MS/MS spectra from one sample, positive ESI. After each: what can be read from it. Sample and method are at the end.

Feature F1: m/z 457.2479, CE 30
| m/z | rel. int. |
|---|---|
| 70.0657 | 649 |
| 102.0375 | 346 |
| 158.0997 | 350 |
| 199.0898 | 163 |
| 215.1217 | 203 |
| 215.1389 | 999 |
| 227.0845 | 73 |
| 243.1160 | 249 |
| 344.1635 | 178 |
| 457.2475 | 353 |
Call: Best ion formula, uncertain: C21H37N4O5S+. Estimated probability 0.70.
Assigned peaks: 457.2475 = precursor; 344.1635 = C15H26N3O4S+ loss of C6H11NO; 243.1160 = C11H19N2O2S+; 227.0845 = C10H15N2O2S+; 215.1389 = C10H19N2O3+; 215.1217 = C10H19N2OS+; 199.0898 = C9H15N2OS+; 158.0997 = C8H16NS+; 102.0375 = C4H8NS+; 70.0657 = C4H8N+

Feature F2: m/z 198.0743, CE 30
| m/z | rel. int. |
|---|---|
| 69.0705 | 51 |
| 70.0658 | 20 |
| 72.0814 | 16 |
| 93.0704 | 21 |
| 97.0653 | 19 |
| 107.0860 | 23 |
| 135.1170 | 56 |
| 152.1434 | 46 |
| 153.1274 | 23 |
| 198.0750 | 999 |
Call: By mass alone: 97.0653 C6H9O+.

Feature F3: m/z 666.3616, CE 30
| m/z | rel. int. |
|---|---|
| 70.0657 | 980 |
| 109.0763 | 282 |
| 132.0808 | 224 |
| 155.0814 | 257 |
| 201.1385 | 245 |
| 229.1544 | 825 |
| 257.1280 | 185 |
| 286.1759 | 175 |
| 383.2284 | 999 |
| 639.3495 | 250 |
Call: Likely formula C34H47N7O7 ([M+H]+, ion C34H48N7O7+). Estimated probability 0.75.
Assigned peaks: 639.3495 = C33H47N6O7+ loss of HCN; 383.2284 = C18H31N4O5+; 286.1759 = C13H24N3O4+; 257.1280 = C15H17N2O2+; 229.1544 = C11H21N2O3+; 201.1385 = C13H17N2+; 155.0814 = C7H11N2O2+; 132.0808 = C9H10N+; 109.0763 = C6H9N2+; 70.0657 = C4H8N+

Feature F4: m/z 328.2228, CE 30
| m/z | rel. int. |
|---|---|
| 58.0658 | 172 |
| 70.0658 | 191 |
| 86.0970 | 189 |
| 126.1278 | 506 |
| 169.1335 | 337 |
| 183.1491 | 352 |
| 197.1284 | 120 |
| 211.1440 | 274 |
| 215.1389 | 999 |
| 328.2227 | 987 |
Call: Likely formula C16H29N3O4 ([M+H]+, ion C16H30N3O4+). Estimated probability 0.82.
Assigned peaks: 328.2227 = precursor; 215.1389 = C10H19N2O3+ loss of C6H11NO; 211.1440 = C11H19N2O2+ loss of C5H11NO2; 197.1284 = C10H17N2O2+ loss of C6H13NO2; 183.1491 = C10H19N2O+ loss of C6H11NO3; 169.1335 = C9H17N2O+ loss of C7H13NO3; 126.1278 = C8H16N+; 86.0970 = C5H12N+; 70.0658 = C4H8N+; 58.0658 = C3H8N+

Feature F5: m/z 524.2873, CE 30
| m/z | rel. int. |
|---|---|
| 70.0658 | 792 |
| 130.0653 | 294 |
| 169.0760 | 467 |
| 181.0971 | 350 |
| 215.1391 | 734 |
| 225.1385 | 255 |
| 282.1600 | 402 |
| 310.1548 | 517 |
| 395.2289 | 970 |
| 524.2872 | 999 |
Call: By mass alone: 130.0653 C9H8N+. Commonly read as 130.0653 (indole methylene), though other structures fit.

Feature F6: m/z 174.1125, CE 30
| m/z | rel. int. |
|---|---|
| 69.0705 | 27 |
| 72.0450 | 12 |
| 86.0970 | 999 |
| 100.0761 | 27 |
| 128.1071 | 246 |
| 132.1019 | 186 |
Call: Tentatively N-acetyl-l-leucine, CC(=O)NC(CC(C)C)C(=O)O or a related isomer (C8H15NO3, [M+H]+). Class: Carboxylic acids and derivatives. Estimated probability 0.63.
Chance of each structure for C8H15NO3 [M+H]+: 63% N-acetyl-l-leucine, CC(=O)NC(CC(C)C)C(=O)O; 6% N-Acetyl-allo-isoleucine, CCC(C)C(NC(C)=O)C(=O)O; 6% N-acetyl-d-norleucine, CCCCC(NC(C)=O)C(=O)O; 25% something else
Assigned peaks: 132.1019 = C6H14NO2+ loss of C2H2O; 128.1071 = C7H14NO+ loss of CH2O2; 86.0970 = C5H12N+ loss of C3H4O3

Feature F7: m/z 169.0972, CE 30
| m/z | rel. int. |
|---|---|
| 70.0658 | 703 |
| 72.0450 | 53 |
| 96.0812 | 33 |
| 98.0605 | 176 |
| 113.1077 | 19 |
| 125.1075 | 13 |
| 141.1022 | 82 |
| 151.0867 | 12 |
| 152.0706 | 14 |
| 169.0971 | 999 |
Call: Likely Cyclo(-Ala-Pro), CC1N=C(O)C2CCCN2C1=O (C8H12N2O2, [M+H]+). Class: Carboxylic acids and derivatives. Estimated probability 0.71.
Chance of each structure for C8H12N2O2 [M+H]+: 71% Cyclo(-Ala-Pro), CC1N=C(O)C2CCCN2C1=O; 29% something else
Assigned peaks: 169.0971 = precursor; 141.1022 = C7H13N2O+ loss of CO; 98.0605 = C5H8NO+ loss of C3H5NO; 96.0812 = C6H10N+ loss of C2H3NO2; 72.0450 = C3H6NO+ loss of C5H7NO; 70.0658 = C4H8N+ pyrrolinium (proline/pyrrolidine immonium)

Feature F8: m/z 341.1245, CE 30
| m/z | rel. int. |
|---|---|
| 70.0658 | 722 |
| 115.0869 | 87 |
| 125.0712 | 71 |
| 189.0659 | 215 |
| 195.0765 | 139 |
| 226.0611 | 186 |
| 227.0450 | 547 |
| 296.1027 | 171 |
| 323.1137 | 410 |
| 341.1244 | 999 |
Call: Likely formula C17H16N4O4 ([M+H]+, ion C17H17N4O4+). Class: Carboxylic acids and derivatives. Estimated probability 0.72.
Assigned peaks: 341.1244 = precursor; 323.1137 = C17H15N4O3+ loss of H2O; 296.1027 = C16H14N3O3+ loss of CH3NO; 227.0450 = C12H7N2O3+ loss of C5H10N2O; 226.0611 = C12H8N3O2+ loss of C5H9NO2; 195.0765 = C9H11N2O3+ loss of C8H6N2O; 189.0659 = C10H9N2O2+ loss of C7H8N2O2; 125.0712 = C6H9N2O+; 115.0869 = C5H11N2O+; 70.0658 = C4H8N+

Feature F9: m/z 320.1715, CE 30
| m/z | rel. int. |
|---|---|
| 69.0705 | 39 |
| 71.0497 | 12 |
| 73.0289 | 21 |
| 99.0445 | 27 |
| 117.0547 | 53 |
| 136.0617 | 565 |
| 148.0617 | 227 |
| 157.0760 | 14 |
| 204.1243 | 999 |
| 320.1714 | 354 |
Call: Likely formula C15H21N5O3 ([M+H]+, ion C15H22N5O3+). Estimated probability 0.99.
Chance of each structure for C15H21N5O3 [M+H]+: 30% CC(C)=CCNc1ncnc2c1ncn2C1CC(O)C(CO)O1; 4% 5  -Deoxy-deoxyzeatin riboside, CC(C)=CCNc1ncnc2c1ncn2C1OC(C)C(O)C1O; 66% something else
Assigned peaks: 320.1714 = precursor; 204.1243 = C10H14N5+ loss of C5H8O3; 148.0617 = C6H6N5+ loss of C9H16O3; 136.0617 = C5H6N5+ loss of C10H16O3; 117.0547 = C5H9O3+

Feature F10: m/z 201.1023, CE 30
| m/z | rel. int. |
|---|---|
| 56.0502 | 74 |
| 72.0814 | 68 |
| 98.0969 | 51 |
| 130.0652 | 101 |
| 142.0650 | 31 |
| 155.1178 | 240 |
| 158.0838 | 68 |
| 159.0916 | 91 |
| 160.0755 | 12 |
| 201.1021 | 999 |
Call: Likely formula C12H12N2O ([M+H]+, ion C12H13N2O+). Estimated probability 0.79.
Assigned peaks: 201.1021 = precursor; 160.0755 = C10H10NO+ loss of C2H3N; 159.0916 = C10H11N2+ loss of C2H2O; 158.0838 = C10H10N2+•; 142.0650 = C10H8N+ loss of C2H5NO; 130.0652 = C9H8N+ loss of C3H5NO; 56.0502 = C3H6N+ loss of C9H7NO

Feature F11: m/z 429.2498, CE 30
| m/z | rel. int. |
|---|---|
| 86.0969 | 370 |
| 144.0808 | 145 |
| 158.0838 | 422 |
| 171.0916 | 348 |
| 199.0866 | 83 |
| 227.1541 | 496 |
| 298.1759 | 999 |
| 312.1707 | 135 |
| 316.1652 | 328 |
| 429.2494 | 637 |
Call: Likely formula C23H32N4O4 ([M+H]+, ion C23H33N4O4+). Estimated probability 0.83.
Assigned peaks: 429.2494 = precursor; 316.1652 = C17H22N3O3+ loss of C6H11NO; 312.1707 = C18H22N3O2+ loss of C5H11NO2; 298.1759 = C14H24N3O4+ loss of C9H9N; 227.1541 = C15H19N2+; 199.0866 = C12H11N2O+; 171.0916 = C11H11N2+; 158.0838 = C10H10N2+•; 144.0808 = C10H10N+; 86.0969 = C5H12N+

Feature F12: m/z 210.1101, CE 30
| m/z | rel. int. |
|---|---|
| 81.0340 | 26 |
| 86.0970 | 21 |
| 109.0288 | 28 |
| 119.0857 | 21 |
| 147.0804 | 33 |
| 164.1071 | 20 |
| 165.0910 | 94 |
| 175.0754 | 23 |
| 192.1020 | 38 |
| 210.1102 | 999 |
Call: By mass alone: 86.0970 C5H12N+. Commonly read as 86.0970 (leucine or isoleucine immonium), though other structures fit.

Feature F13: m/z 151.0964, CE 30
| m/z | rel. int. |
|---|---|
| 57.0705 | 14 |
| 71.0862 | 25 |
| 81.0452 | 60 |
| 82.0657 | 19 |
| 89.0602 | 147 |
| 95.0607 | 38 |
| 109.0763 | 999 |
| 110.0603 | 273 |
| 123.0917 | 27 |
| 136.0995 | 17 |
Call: By mass alone: 109.0763 C6H9N2+, 89.0602 C4H9O2+, 81.0452 C4H5N2+.

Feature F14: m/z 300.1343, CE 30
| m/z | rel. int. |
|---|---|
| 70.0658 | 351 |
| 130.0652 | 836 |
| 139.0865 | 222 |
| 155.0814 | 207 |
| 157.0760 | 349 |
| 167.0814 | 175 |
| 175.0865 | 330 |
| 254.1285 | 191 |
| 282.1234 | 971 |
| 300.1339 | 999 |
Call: Tentatively O=C1C2CC3(O)c4ccccc4NC3N2C(=O)C2CCCN12 or a related isomer (C16H17N3O3, [M+H]+). Estimated probability 0.53.
Chance of each structure for C16H17N3O3 [M+H]+: 53% O=C1C2CC3(O)c4ccccc4NC3N2C(=O)C2CCCN12; 47% something else
Assigned peaks: 300.1339 = precursor; 282.1234 = C16H16N3O2+ loss of H2O; 254.1285 = C15H16N3O+ loss of CH2O2; 175.0865 = C10H11N2O+ loss of C6H7NO2; 167.0814 = C8H11N2O2+ loss of C8H7NO; 157.0760 = C10H9N2+ loss of C6H9NO3; 155.0814 = C7H11N2O2+ loss of C9H7NO; 139.0865 = C7H11N2O+ loss of C9H7NO2; 130.0652 = C9H8N+ loss of C7H10N2O3; 70.0658 = C4H8N+

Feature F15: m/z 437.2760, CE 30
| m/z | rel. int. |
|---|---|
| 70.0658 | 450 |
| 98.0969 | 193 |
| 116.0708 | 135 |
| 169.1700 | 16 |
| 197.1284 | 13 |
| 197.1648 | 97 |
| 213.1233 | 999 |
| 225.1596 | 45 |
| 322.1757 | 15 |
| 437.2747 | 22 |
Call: Best ion formula, uncertain: C22H37N4O5+. Estimated probability 0.51.
Assigned peaks: 437.2747 = precursor; 225.1596 = C12H21N2O2+; 213.1233 = C10H17N2O3+; 197.1648 = C11H21N2O+; 116.0708 = C5H10NO2+; 98.0969 = C6H12N+; 70.0658 = C4H8N+
